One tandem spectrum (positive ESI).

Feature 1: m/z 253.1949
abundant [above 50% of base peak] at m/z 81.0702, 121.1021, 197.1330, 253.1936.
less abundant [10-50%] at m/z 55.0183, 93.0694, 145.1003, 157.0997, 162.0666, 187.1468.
Ion formula probably C19H25+.

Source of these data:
Sample origin: Homo sapiens
MS platform: 6545 Q-TOF LC/MS
Project: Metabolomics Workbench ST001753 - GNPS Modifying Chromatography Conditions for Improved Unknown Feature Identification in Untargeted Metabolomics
